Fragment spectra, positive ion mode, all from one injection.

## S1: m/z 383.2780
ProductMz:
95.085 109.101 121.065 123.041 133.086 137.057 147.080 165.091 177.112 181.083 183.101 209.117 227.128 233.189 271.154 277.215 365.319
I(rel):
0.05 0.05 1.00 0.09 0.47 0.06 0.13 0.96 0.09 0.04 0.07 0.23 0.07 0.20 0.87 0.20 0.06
[M+H]+ of C22H38O5, probably Triton X-45(n=4), CC(C)(C)CC(C)(C)c1ccc(OCCOCCOCCOCCO)cc1. Likely class: Benzene and substituted derivatives. Retention 6.4 min.
Assigned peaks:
277.215: C18H29O2+ from *CCOCCOc1ccc(C(C)(C)CC(C)(C)C)cc1
271.154: C14H23O5+ from *c1ccc(OCCOCCOCCOCCO)cc1
233.189: C16H25O+ from *CCOc1ccc(C(C)(C)CC(C)(C)C)cc1
227.128: C12H19O4+
209.117: C12H17O3+
183.101: C10H15O3+
165.091: C10H13O2+
147.080: C10H11O+
121.065: C8H9O+
109.101: C8H13+
95.085: C7H11+
Possible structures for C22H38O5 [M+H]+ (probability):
Triton X-45(n=4), CC(C)(C)CC(C)(C)c1ccc(OCCOCCOCCOCCO)cc1, p=0.74
none of these, p=0.26

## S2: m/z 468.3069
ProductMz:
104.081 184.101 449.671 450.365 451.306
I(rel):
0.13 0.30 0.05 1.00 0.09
Tentative composition C22H47NO7P+. Some main peaks are unassigned, so the spectrum may be mixed. Retention 6.4 min.

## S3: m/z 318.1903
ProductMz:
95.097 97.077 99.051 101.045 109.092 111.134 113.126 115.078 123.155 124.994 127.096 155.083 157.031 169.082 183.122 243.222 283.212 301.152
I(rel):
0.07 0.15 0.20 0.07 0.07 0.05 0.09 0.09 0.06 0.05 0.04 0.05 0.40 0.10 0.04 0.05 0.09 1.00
The ion is C15H28NO6+. This scan alone may not settle the call. Retention 6.4 min.

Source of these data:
Acquired on: LTQ Velos ETD
Study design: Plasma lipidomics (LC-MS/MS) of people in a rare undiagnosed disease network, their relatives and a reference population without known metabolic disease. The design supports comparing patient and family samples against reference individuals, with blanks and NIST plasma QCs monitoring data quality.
Method: LC-MS/MS lipidomics positive mode
Run type: pooled QC
Title: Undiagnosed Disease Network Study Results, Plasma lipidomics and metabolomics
